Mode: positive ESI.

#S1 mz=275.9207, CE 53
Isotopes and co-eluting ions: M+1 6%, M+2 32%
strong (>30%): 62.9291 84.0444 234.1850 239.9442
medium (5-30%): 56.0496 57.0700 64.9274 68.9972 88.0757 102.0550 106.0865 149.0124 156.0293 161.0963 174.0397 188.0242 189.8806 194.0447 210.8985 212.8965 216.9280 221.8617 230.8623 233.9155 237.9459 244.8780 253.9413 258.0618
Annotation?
Precursor loses CH5N to 244.8780, HCl to 239.9442, C2H7N to 230.8623. Fragments with one fitting formula: 57.0700 C4H9+, 56.0496 C3H6N+. Retention time: 20.3 min.

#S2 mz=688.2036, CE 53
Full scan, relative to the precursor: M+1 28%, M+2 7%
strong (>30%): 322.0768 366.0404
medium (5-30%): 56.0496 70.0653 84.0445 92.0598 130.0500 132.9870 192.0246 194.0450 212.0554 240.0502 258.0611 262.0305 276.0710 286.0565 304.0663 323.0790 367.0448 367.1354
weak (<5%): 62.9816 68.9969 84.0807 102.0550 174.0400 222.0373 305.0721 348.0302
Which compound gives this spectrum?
Fragments with one fitting formula: 130.0500 C5H8NO3+, 84.0445 C4H6NO+, 70.0653 C4H8N+, 56.0496 C3H6N+. Often a marker: 84.0445 (glutamate or glutamine fragment); isomers are possible. Retention time: 20.3 min.

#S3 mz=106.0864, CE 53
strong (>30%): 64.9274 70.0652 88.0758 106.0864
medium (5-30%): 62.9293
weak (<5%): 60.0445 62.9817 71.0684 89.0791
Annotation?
Composition C4H12NO2+; not identified further. This ion alone may not settle the call. Confidence 0.94. The spectrum may be mixed. Retention time: 20.3 min.
Fragment ions: 70.0652 C4H8N+ loss of 2 H2O; 88.0758 C4H10NO+ loss of H2O; 106.0864 C4H12NO2+ precursor

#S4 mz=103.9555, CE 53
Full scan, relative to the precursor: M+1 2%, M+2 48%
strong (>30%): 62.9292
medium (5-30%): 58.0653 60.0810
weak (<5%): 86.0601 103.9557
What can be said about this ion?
No annotation. Retention time: 20.4 min.

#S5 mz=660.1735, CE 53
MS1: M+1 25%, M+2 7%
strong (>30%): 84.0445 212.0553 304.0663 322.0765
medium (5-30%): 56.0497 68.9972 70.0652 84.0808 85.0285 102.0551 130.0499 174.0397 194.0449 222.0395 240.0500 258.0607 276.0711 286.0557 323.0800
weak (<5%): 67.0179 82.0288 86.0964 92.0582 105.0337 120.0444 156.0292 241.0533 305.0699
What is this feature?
Best ion formula, uncertain: C22H34N3O20+. This ion alone may not settle the call. Confidence 0.71. Retention time: 20.2 min.
Fragment ions: 56.0497 C3H6N+; 67.0179 C4H3O+; 68.9972 C3HO2+; 70.0652 C4H8N+; 84.0445 C4H6NO+; 84.0808 C5H10N+; 85.0285 C4H5O2+; 102.0551 C4H8NO2+; 120.0444 C7H6NO+; 130.0499 C5H8NO3+; 174.0397 C6H8NO5+; 194.0449 C9H8NO4+; 212.0553 C9H10NO5+; 222.0395 C10H8NO5+; 240.0500 C10H10NO6+; 258.0607 C10H12NO7+; 276.0711 C10H14NO8+; 286.0557 C11H12NO8+; 304.0663 C11H14NO9+; 322.0765 C11H16NO10+

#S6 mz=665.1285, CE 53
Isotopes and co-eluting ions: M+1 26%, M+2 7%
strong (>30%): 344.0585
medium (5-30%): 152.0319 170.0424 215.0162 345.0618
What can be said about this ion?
Best ion formula, uncertain: C22H30N2NaO20+. Likely class: Carboxylic acids and derivatives. Confidence 0.73. Retention time: 20.2 min.
Fragment ions: 152.0319 C5H7NNaO3+; 170.0424 C5H9NNaO4+; 215.0162 C6H8NaO7+; 344.0585 C11H15NNaO10+

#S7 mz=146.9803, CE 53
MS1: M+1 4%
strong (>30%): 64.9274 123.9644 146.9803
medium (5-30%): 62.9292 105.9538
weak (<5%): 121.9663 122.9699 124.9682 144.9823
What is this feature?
Reads as inorganic or metal-containing ion. Confidence 0.80. Retention time: 20.3 min.

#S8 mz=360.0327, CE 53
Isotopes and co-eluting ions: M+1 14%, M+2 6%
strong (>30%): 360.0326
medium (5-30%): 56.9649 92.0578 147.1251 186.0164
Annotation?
Composition C11H15KNO10+; not identified further. This ion alone may not settle the call. Retention time: 20.2 min.

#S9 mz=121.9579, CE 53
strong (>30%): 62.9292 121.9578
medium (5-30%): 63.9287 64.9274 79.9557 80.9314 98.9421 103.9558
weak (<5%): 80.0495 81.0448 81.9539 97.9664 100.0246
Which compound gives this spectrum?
Reads as inorganic or metal-containing ion. Confidence 0.80. The spectrum may be mixed. Retention time: 20.4 min.

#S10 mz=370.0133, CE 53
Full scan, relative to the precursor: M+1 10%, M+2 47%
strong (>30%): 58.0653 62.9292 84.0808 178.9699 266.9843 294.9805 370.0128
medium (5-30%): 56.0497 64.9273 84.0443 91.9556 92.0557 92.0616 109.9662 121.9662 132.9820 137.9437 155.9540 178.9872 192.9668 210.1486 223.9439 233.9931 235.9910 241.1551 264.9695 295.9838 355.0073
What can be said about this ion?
Reads as inorganic or metal-containing ion. Confidence 0.80. Retention time: 20.4 min.

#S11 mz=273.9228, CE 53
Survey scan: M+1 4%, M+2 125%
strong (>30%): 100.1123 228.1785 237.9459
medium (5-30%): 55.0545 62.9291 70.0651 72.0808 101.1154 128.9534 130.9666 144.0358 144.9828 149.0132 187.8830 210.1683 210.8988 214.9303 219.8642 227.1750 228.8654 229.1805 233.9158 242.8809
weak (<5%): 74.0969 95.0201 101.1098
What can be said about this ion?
Reads as inorganic or metal-containing ion. Confidence 0.80. Retention time: 20.4 min.

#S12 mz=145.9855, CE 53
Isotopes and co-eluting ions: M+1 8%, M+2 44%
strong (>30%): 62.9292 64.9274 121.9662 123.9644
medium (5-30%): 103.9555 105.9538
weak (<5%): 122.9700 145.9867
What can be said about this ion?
Reads as inorganic or metal-containing ion. Confidence 0.80. Retention time: 20.5 min.

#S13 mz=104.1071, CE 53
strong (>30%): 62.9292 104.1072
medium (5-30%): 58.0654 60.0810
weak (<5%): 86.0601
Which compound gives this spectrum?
Composition C5H14NO+; not identified further. The spectrum may be mixed. Retention time: 20.3 min.

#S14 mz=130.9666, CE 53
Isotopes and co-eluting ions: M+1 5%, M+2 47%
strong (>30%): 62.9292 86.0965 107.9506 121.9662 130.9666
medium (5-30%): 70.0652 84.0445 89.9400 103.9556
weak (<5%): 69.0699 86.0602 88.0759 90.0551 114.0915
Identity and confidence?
Likely copper adduct ion: CuC3H4N2+. Confidence 0.96. Retention time: 20.5 min.

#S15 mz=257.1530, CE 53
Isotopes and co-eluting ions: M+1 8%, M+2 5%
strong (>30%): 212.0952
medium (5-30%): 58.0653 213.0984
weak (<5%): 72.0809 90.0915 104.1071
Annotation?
Precursor loses C2H7N to 212.0952. Fragments with one fitting formula: 58.0653 C3H8N+. Retention time: 20.3 min.

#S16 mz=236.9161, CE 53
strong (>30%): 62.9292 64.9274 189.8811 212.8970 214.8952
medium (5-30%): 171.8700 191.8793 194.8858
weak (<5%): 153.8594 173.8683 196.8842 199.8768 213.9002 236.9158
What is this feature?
Reads as inorganic or metal-containing ion. Confidence 0.80. Retention time: 20.4 min.

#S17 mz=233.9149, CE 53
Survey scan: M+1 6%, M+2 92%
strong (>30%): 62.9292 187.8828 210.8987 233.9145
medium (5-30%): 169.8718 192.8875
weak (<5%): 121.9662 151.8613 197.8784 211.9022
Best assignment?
Reads as inorganic or metal-containing ion. Confidence 0.80. Retention time: 20.4 min.

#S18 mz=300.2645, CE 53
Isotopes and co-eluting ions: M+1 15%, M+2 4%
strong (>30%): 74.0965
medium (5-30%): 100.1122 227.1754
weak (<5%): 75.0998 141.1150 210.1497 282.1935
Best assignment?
Candidate ion formulas, none certain: C16H34N3O2+ (60% of fragment height). Top candidate: [M+H]+ of C16H33N3O2. If C16H34N3O2+: assigned ions: 227.1754 C12H23N2O2+, 100.1122 C6H14N+, 74.0965 C4H12N+. Retention time: 20.4 min.

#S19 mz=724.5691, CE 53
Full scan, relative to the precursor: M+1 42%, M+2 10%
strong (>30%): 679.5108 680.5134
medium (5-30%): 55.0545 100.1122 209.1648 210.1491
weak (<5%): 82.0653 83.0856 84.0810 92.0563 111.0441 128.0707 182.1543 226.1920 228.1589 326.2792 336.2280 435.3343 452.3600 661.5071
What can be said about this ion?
Precursor loses C2H7N to 679.5108. Fragments with one fitting formula: 100.1122 C6H14N+, 55.0545 C4H7+. Retention time: 20.3 min.

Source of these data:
Mass spectrometer: Thermo Q Exactive Orbitrap
Run type: pooled QC
Method: MS/MS positive mode
Sample: chromatography: HILIC; SeQuant ZIC-pHILIC (150 x 4.2 mm, 5 um); material: Cultured cells
Title: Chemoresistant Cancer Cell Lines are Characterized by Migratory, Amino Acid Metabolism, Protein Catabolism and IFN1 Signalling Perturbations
